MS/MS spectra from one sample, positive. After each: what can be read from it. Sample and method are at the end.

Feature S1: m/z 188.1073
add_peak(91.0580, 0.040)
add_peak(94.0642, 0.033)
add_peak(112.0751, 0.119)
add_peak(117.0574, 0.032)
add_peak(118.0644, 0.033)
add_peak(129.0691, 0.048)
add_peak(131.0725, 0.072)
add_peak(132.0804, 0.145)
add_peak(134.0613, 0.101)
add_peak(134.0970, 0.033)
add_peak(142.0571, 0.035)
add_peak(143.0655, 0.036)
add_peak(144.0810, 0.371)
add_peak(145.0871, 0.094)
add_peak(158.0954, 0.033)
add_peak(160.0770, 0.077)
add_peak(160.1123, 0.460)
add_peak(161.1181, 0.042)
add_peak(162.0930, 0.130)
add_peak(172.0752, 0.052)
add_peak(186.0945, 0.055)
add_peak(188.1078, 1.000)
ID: Ion formula probably C12H14NO+. This spectrum alone may not be enough to confirm it. Estimated probability 0.67. RT = 0.4 min.
Peak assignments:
m/z 188.1078 C12H14NO+ (precursor)
m/z 172.0752 C11H10NO+ (loss of CH4)
m/z 160.1123 C11H14N+ (loss of CO)
m/z 160.0770 C10H10NO+ (loss of C2H4)
m/z 144.0810 C10H10N+ (loss of C2H4O)
m/z 134.0970 C9H12N+ (loss of C3H2O)
m/z 134.0613 C8H8NO+ (loss of C4H6)
m/z 132.0804 C9H10N+ (loss of C3H4O)
m/z 131.0725 C9H9N+•
m/z 112.0751 C6H10NO+ (loss of C6H4)

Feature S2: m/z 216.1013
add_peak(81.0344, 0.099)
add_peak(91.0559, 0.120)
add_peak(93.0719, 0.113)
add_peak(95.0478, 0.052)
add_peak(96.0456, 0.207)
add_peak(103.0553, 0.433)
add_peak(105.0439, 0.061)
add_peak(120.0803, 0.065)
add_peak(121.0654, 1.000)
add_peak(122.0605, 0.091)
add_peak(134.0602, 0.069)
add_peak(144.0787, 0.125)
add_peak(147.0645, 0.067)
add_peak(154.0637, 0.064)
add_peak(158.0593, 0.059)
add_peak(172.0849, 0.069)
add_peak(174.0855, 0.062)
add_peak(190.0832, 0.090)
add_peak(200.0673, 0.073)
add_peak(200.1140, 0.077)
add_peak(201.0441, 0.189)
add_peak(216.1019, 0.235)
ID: Ion formula probably C13H14NO2+. A better scan would help confirm this. Estimated probability 0.57. RT = 0.7 min.
Peak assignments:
m/z 216.1019 C13H14NO2+ (precursor)
m/z 134.0602 C8H8NO+ (loss of C5H6O)
m/z 122.0605 C7H8NO+ (loss of C6H6O)
m/z 121.0654 C8H9O+ (loss of C5H5NO)
m/z 120.0803 C8H10N+ (loss of C5H4O2)
m/z 103.0553 C8H7+ (loss of C5H7NO2)
m/z 96.0456 C5H6NO+ (loss of C8H8O)
m/z 81.0344 C5H5O+ (loss of C8H9NO)

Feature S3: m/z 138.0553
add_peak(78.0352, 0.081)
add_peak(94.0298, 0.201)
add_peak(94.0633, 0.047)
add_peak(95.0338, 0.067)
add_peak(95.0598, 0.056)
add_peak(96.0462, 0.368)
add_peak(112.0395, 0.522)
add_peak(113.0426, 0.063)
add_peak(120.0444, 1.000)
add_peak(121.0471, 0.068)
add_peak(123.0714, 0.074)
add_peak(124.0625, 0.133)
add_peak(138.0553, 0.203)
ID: Ion formula probably C7H8NO2+. This spectrum alone may not be enough to confirm it. Estimated probability 0.65. RT = 1.1 min.
Peak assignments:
m/z 138.0553 C7H8NO2+ (precursor)
m/z 120.0444 C7H6NO+ (loss of H2O)
m/z 112.0395 C5H6NO2+ (loss of C2H2)
m/z 94.0298 C5H4NO+ (loss of C2H4O)

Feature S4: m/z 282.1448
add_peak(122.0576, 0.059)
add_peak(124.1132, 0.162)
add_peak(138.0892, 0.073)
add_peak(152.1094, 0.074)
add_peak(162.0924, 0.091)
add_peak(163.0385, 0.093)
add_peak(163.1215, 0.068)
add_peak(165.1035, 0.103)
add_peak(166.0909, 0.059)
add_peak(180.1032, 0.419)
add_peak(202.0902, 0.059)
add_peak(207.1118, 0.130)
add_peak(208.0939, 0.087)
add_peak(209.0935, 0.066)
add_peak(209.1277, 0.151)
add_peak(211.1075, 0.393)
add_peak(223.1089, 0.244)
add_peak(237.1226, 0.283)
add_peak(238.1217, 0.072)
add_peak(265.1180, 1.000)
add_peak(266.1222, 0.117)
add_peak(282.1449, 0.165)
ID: Ion formula probably C13H20N3O4+. Estimated probability 0.82. RT = 2.2 min.
Peak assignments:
m/z 282.1449 C13H20N3O4+ (precursor)
m/z 265.1180 C13H17N2O4+ (loss of NH3)
m/z 223.1089 C11H15N2O3+ (loss of C2H5NO)
m/z 211.1075 C10H15N2O3+ (loss of C3H5NO)
m/z 209.0935 C10H13N2O3+ (loss of C3H7NO)
m/z 180.1032 C10H14NO2+ (loss of C3H6N2O2)
m/z 165.1035 C9H13N2O+ (loss of C4H7NO3)
m/z 162.0924 C10H12NO+ (loss of C3H8N2O3)
m/z 124.1132 C8H14N+ (loss of C5H6N2O4)

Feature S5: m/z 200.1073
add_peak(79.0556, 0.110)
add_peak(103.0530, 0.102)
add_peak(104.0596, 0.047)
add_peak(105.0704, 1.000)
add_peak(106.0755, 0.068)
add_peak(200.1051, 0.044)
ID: Ion formula probably C13H14NO+. This spectrum alone may not be enough to confirm it. Estimated probability 0.84. RT = 2.6 min.
Peak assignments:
m/z 105.0704 C8H9+ (loss of C5H5NO)

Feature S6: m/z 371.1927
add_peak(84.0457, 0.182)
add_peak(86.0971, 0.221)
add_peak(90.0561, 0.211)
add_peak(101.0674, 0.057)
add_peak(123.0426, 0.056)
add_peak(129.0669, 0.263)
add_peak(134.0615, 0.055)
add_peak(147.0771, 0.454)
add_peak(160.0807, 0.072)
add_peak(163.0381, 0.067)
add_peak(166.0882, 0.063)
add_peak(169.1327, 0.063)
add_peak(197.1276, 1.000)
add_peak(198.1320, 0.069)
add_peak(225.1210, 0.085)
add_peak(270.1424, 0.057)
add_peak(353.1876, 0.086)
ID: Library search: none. Formula: undetermined. Low-mass fragments fit 147.0771 C5H11N2O3+, 86.0971 C5H12N+. Commonly read as 86.0971 (leucine or isoleucine immonium), though other structures fit. RT = 2.7 min

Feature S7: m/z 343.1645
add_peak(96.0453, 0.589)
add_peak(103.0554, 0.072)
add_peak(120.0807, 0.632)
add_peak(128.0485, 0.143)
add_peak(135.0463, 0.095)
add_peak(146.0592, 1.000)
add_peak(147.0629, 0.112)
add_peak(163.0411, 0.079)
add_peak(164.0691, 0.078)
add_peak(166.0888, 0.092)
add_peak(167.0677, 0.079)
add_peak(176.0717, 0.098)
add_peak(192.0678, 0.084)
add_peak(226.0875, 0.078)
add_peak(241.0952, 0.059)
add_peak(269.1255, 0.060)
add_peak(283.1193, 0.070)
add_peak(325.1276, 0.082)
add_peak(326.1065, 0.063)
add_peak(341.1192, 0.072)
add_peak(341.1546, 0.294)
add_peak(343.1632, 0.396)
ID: Ion formula probably C19H23N2O4+. A better scan would help confirm this. RT = 3.5 min

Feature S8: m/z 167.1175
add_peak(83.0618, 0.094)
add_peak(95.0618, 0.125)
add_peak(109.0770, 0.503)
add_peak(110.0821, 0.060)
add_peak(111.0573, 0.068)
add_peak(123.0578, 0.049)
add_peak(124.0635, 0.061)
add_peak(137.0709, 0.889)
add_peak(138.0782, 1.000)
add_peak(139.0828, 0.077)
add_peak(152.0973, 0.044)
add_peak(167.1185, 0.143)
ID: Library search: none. Formula: undetermined. Low-mass fragments fit 138.0782 C5H8N5+, 137.0709 C7H9N2O+. RT = 3.7 min

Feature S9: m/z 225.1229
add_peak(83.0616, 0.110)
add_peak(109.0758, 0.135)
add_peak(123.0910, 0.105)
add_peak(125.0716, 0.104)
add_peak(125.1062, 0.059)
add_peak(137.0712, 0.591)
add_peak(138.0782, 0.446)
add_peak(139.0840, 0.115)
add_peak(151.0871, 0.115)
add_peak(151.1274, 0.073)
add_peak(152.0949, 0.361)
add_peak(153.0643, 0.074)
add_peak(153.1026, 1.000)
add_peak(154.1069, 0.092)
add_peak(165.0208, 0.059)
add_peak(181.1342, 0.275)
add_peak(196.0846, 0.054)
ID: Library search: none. Formula: undetermined. Precursor loses CO2 to 181.1342. Low-mass fragments fit 153.1026 C8H13N2O+, 151.0871 C8H11N2O+, 138.0782 C5H8N5+, 137.0712 C7H9N2O+, 125.0716 C6H9N2O+. RT = 3.7 min

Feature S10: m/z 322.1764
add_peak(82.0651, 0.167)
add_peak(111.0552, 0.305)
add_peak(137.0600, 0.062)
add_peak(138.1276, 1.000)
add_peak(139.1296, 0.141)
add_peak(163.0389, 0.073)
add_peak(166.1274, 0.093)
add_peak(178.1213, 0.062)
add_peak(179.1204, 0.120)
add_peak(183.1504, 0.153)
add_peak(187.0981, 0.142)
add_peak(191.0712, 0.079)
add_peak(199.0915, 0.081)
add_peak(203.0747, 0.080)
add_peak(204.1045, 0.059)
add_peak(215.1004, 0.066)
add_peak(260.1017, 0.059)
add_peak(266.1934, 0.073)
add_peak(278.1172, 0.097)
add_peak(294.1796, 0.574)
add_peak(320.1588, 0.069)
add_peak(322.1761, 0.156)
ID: Ion formula probably C16H24N3O4+. Estimated probability 0.56. RT = 4.2 min.
Peak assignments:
m/z 322.1761 C16H24N3O4+ (precursor)
m/z 191.0712 C11H11O3+ (loss of C5H13N3O)
m/z 183.1504 C10H19N2O+ (loss of C6H5NO3)
m/z 163.0389 C9H7O3+ (loss of C7H17N3O)
m/z 138.1276 C9H16N+ (loss of C7H8N2O4)
m/z 137.0600 C8H9O2+ (loss of C8H15N3O2)
m/z 111.0552 C5H7N2O+
m/z 82.0651 C5H8N+

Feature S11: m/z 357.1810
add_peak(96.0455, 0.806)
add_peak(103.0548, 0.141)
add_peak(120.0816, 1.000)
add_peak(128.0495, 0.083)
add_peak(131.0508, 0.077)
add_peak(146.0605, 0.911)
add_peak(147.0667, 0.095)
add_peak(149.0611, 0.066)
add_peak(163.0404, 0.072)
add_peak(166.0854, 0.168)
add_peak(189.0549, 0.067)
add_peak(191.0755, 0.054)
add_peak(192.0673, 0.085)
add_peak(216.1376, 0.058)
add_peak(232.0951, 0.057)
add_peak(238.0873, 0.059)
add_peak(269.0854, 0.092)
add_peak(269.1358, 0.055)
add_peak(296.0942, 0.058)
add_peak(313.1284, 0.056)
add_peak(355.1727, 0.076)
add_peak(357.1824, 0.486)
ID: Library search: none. Formula: undetermined. Low-mass fragments fit 128.0495 C9H6N+, 103.0548 C8H7+. RT = 4.4 min

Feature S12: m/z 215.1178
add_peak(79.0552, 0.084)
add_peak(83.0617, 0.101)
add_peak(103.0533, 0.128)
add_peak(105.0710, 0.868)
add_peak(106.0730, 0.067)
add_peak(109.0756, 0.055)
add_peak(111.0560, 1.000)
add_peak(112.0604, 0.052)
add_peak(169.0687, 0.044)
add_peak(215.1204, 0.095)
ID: Ion formula probably C13H15N2O+. This spectrum alone may not be enough to confirm it. Estimated probability 0.67. RT = 4.4 min.
Peak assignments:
m/z 215.1204 C13H15N2O+ (precursor)
m/z 111.0560 C5H7N2O+ (loss of C8H8)
m/z 109.0756 C6H9N2+ (loss of C7H6O)
m/z 105.0710 C8H9+ (loss of C5H6N2O)
m/z 79.0552 C6H7+ (loss of C7H8N2O)

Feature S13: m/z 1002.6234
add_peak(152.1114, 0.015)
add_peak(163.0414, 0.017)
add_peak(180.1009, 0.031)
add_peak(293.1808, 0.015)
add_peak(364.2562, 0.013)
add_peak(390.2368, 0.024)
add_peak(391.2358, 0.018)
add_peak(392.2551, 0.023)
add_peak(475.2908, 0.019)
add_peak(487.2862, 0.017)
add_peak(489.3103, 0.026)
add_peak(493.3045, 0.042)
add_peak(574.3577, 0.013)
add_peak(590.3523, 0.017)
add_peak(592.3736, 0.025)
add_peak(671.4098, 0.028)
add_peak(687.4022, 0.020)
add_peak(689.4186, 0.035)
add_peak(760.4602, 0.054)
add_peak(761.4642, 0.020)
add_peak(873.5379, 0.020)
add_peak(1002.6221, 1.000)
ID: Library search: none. Formula: undetermined. RT = 5.2 min

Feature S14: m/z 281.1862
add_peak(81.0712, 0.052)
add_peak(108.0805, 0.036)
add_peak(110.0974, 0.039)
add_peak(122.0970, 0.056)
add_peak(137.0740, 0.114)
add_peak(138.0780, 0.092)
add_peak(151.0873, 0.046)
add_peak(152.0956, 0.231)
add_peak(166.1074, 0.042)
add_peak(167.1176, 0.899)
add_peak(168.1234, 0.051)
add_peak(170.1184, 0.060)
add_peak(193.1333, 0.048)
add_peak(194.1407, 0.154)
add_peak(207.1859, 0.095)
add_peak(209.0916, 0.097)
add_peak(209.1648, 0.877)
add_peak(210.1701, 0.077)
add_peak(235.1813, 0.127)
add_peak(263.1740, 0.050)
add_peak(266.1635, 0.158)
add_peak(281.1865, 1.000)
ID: C15H25N2O3+; most likely C15H24N2O3 as [M+H]+. No structure assigned. Estimated probability 0.85. RT = 5.7 min.
Peak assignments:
m/z 281.1865 C15H25N2O3+ (precursor)
m/z 266.1635 C14H22N2O3+•
m/z 235.1813 C14H23N2O+ (loss of CH2O2)
m/z 209.1648 C12H21N2O+ (loss of C3H4O2)
m/z 209.0916 C10H13N2O3+ (loss of C5H12)
m/z 207.1859 C13H23N2+ (loss of C2H2O3)
m/z 193.1333 C11H17N2O+ (loss of C4H8O2)
m/z 170.1184 C9H16NO2+ (loss of C6H9NO)
m/z 167.1176 C9H15N2O+ (loss of C6H10O2)
m/z 152.0956 C8H12N2O+•
m/z 151.0873 C8H11N2O+ (loss of C7H14O2)
m/z 122.0970 C8H12N+ (loss of C7H13NO3)
m/z 110.0974 C7H12N+ (loss of C8H13NO3)
m/z 108.0805 C7H10N+ (loss of C8H15NO3)

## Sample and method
Organism: Coffea arabica
Instrument: maXis
Study design: Coffee products (ground, whole-bean and brewed) were profiled by untargeted LC-MS/MS as part of a food metabolomics class project. The design compares solid coffee extracts with brewed liquid coffee extracts across commercial products.
Method: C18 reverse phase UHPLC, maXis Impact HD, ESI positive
Material: brewed liquid coffee
Latitude and longitude as deposited: 32.87 N, 117.23 W
Coffee form: ground
Extract: ethanol-water (9:1)
Data set: Sytem wide MS class 2018 Food group 3 coffee
Tags: coffee, food, GFOP
